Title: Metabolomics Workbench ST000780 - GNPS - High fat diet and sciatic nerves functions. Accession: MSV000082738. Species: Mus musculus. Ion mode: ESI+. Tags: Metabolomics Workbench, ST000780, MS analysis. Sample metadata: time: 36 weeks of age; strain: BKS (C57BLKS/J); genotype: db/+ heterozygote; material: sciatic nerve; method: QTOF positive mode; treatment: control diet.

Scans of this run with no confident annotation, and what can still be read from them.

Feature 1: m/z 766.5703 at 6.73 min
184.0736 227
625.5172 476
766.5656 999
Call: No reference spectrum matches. Formula: undetermined.

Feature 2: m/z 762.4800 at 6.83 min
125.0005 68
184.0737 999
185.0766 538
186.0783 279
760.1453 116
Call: Likely the lipid PE O-36:5 (C41H74NO7P, [M+K]+). This ion alone may not settle the call. Estimated probability 0.83.

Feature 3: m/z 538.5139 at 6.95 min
252.2688 74 C17H34N+
264.2693 804 C18H34N+
282.2798 105 C18H36NO+
502.4969 88 C34H64NO+
520.5083 999 C34H66NO2+
538.5181 152 C34H68NO3+ precursor
Call: A weak lead: Cer 34:1;O2, C34H67NO3, [M+H]+. Estimated probability 0.66.

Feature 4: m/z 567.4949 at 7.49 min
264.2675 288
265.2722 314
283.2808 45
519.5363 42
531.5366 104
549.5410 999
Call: The ion is C35H67O5+. Much of the strong signal is not assigned to this ion.

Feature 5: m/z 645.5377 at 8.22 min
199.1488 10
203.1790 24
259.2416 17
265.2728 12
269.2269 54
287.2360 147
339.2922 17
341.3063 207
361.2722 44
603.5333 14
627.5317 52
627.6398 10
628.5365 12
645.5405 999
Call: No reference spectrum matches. Ranked ion formulas (unconfirmed): C36H73N2O7+ (score 0.17, explains 93%). Losses from the precursor: H2O to 627.5317.

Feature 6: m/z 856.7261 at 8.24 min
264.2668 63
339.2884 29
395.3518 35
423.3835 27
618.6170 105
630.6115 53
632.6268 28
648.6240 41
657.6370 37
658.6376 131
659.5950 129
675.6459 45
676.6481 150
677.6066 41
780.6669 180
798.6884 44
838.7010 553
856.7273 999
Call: Tentative composition C49H99N3O6P+. This ion alone may not settle the call.

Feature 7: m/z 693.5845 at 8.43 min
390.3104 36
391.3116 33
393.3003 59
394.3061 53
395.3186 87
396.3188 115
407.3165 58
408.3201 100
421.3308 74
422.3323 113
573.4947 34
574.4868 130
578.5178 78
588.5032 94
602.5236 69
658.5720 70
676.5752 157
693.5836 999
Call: Tentative composition C42H78NO6+. What was isolated is the M+1 isotope of that ion. Estimated probability 0.62.

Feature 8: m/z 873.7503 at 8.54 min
184.0731 247 C9H12O4+•
676.6572 187 C44H86NO3+
688.6296 114
694.6688 409 C44H88NO4+
815.6971 999 C48H95O9+
856.7220 323 C50H98NO9+
Call: Tentative composition C50H101N2O9+. This ion alone may not settle the call. Estimated probability 0.54.

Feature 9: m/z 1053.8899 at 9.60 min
574.5532 61
592.5631 57 C38H74NO3+
602.5856 45 C40H76NO2+
859.6926 73
1018.8600 999 C62H116NO9+
1036.8665 435
1053.8925 151 C62H121N2O10+ precursor
Call: Tentative composition C62H121N2O10+. This ion alone may not settle the call. Estimated probability 0.82.

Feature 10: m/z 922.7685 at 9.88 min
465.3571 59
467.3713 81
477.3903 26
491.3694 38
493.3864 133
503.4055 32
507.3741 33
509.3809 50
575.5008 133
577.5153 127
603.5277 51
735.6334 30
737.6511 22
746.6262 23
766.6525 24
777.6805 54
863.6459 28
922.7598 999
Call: Tentative composition C59H102NO6+. What was isolated is the M+2 isotope of that ion. Estimated probability 0.64.

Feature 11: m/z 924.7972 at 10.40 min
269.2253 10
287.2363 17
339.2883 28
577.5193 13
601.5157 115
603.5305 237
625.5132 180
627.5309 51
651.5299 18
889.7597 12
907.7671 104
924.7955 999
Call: The ion is C59H106NO6+.

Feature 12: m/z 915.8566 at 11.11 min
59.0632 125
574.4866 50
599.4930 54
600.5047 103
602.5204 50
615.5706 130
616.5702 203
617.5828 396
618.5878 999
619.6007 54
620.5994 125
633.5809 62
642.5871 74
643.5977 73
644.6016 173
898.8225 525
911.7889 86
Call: Tentative composition C59H112NO5+. What was isolated is the M+1 isotope of that ion.

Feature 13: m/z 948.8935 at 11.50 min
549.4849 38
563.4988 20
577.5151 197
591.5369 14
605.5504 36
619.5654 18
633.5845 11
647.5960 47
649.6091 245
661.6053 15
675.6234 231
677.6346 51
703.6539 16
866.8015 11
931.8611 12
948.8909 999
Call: The ion is C60H118NO6+.

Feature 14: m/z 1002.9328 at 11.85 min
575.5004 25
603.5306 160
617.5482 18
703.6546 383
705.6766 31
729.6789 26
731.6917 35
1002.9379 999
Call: The ion is C64H124NO6+.

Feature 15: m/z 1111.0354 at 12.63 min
573.4864 20
601.5174 155
811.7512 182 C54H99O4+
813.7661 184 C54H101O4+
839.7819 26 C56H103O4+
1094.0070 47 C72H133O6+
1111.0330 999 C72H136NO6+ precursor
Call: Tentative composition C72H136NO6+.

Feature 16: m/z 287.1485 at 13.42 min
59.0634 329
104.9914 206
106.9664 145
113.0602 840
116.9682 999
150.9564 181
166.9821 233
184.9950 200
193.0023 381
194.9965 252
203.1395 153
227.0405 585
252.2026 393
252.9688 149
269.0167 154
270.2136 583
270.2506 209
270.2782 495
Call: Tentative composition C14H23O6+. This spectrum alone may not be enough to confirm it.

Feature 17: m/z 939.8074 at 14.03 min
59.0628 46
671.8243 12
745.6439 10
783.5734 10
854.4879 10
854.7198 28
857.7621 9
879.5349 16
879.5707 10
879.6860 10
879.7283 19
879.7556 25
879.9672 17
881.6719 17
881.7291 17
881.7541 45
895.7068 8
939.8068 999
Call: Tentative composition C59H107N2O6+. This ion alone may not settle the call.

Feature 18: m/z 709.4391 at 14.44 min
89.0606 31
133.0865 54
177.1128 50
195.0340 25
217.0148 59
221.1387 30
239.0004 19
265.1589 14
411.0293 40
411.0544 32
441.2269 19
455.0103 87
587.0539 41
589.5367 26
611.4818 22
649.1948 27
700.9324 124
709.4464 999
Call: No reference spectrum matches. Formula: undetermined. Fragments with one fitting formula: 133.0865 C6H13O3+, 89.0606 C4H9O2+.

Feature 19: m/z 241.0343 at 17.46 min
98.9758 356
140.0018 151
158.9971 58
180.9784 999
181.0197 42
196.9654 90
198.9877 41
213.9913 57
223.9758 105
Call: Reads as metal adduct ion. Estimated probability 0.53.

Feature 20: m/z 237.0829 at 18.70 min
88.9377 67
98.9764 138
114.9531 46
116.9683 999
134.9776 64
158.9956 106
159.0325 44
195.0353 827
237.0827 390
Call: Likely calcium adduct ion: CaC8H21O3S+. Estimated probability 0.93.
